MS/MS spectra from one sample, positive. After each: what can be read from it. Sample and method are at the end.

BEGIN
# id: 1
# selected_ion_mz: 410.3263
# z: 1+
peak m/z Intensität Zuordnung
1 357.2793 100 C24H37O2+
2 339.2653 12
3 81.0709 12 C6H9+
4 147.1178 10 C11H15+
5 95.0862 10 C7H11+
6 109.1022 10 C8H13+
7 195.1398 10
8 243.2112 9
9 135.1177 9 C10H15+
10 189.1642 9 C14H21+
END
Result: Tentatively ChenoDeoxyCholic acid, CC(CCC(=O)O)C1CCC2C3C(O)CC4CC(O)CCC4(C)C3CCC12C or a related isomer (C24H40O4, [M+NH4]+). (p = 0.55). RT 5.0 min.
Ranked candidates for C24H40O4 [M+NH4]+: Hyodeoxycholic acid, CC(CCC(=O)O)C1CCC2C3CC(O)C4CC(O)CCC4(C)C3CCC12C (0.30) | CC(CC(=O)O)C1CCC2C3CC(O)CC4CC(O)CCC4(C)C3CCC12C (0.08) | Deoxycholic acid, CC(CCC(=O)O)C1CCC2C3CCC4CC(O)CCC4(C)C3CC(O)C12C (0.05) | ChenoDeoxyCholic acid, CC(CCC(=O)O)C1CCC2C3C(O)CC4CC(O)CCC4(C)C3CCC12C (0.04) | Isodeoxycholic acid, CC(CCC(=O)O)C1CCC2C3C(O)CC4CCCCC4(C)C3CC(O)C12C (0.03) | something else (0.50)

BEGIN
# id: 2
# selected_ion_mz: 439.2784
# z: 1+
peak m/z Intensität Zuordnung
1 439.2768 100 C21H40N2NaO6+ precursor
2 352.2459 19 C18H35NNaO4+
3 128.0321 17 C3H7NNaO3+
4 203.1793 12 C15H23+
5 421.2645 11
6 81.0705 11 C6H9+
7 109.1017 9 C8H13+
8 191.1800 9 C14H23+
9 161.1076 8 C10H13N2+
10 187.1484 8 C14H19+
END
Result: Likely formula C21H40N2O6 ([M+Na]+, ion C21H40N2NaO6+). Another ion of the same compound would help confirm this. (p = 0.90). RT 5.1 min.

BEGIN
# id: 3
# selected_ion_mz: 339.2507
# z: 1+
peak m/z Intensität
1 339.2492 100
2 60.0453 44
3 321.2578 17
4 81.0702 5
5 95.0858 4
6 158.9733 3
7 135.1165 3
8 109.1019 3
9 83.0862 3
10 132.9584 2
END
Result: Fragments with one fitting formula: 109.1019 C8H13+, 95.0858 C7H11+, 83.0862 C6H11+, 81.0702 C6H9+. RT 5.0 min.

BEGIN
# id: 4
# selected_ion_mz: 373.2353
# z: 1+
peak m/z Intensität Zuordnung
1 373.2349 100 C21H34NaO4+ precursor
2 355.2636 41
3 313.2141 39 C19H30NaO2+
4 337.2527 14
5 213.1642 7 C16H21+
6 107.0862 6 C8H11+
7 159.1169 6 C12H15+
8 135.1169 6 C10H15+
9 147.1171 5 C11H15+
10 199.1478 5 C15H19+
END
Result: Ion formula C21H34NaO4+; adduct and structure open. Another ion of the same compound would help confirm this. (p = 0.93). RT 5.0 min.

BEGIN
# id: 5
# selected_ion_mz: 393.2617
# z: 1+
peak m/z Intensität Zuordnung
1 264.1698 100
2 393.2628 85 C21H38NaO5+ precursor
3 333.2404 58 C19H34NaO3+
4 153.0523 57 C6H10NaO3+
5 97.0266 45 C3H6NaO2+
6 140.0444 43
7 83.0109 11 C2H4NaO2+
8 209.1158 11 C10H18NaO3+
9 167.0683 9 C7H12NaO3+
10 357.2777 9
END
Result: Tentative composition C21H38NaO5+. This scan alone may not settle the call. (p = 0.72). RT 5.0 min.
Ranked candidates for C21H38O5 [M+Na]+: 1,4r-diacetoxy-2r-hydroxy-n-heptadeca-16-ene, C=CCCCCCCCCCCCC(CC(O)COC(C)=O)OC(C)=O (0.05) | 1,2r-diacetoxy-4r-hydroxy-n-heptadeca-16-ene, C=CCCCCCCCCCCCC(O)CC(COC(C)=O)OC(C)=O (0.03) | something else (0.92)

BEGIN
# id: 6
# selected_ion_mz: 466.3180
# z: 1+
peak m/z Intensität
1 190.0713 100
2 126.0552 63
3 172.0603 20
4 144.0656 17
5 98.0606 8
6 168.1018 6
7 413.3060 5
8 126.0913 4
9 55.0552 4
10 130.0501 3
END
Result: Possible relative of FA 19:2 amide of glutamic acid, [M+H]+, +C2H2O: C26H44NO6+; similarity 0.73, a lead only. Candidate ion formulas, none certain: C26H44NO6+ 0.36. Fragments with one fitting formula: 144.0656 C6H10NO3+, 126.0552 C6H8NO2+, 98.0606 C5H8NO+. RT 5.0 min.

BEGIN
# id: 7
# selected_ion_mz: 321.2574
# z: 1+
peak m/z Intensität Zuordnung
1 321.2575 100 C24H33+ precursor
2 95.0861 18 C7H11+
3 81.0706 16 C6H9+
4 109.1017 12 C8H13+
5 67.0550 10 C5H7+
6 121.1016 9 C9H13+
7 159.1171 8 C12H15+
8 93.0706 7 C7H9+
9 265.1954 7 C20H25+
10 107.0860 7 C8H11+
END
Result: Tentative composition C24H33+. (p = 0.56). RT 4.9 min.

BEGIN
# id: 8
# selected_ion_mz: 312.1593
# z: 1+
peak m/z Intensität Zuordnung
1 227.0705 100 C14H11O3+
2 169.0650 45 C12H9O+
3 60.0452 45 C2H6NO+
4 112.0761 44 C6H10NO+
5 312.1596 23 C19H22NO3+ precursor
6 199.0756 20 C13H11O2+
7 141.0700 18 C11H9+
8 197.0600 17 C13H9O2+
9 69.0706 14 C5H9+
10 161.0597 7 C10H9O2+
END
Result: Tentatively Piperettine, O=C(C=CC=CC=Cc1ccc2c(c1)OCO2)N1CCCCC1 (C19H21NO3, [M+H]+). (p = 0.54). RT 5.0 min.
Ranked candidates for C19H21NO3 [M+H]+: Piperettine, O=C(C=CC=CC=Cc1ccc2c(c1)OCO2)N1CCCCC1 (0.54) | something else (0.46)

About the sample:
Organism or sample type: Homo sapiens
Mass spectrometer: Q Exactive
Sample: treatment: anti-inflammatory diet; material: feces; method: C18 reverse phase, ESI positive, Q Exactive; clinical group: rheumatoid arthritis; time: visit T2; extract: methanol-water (1:1)
Dataset: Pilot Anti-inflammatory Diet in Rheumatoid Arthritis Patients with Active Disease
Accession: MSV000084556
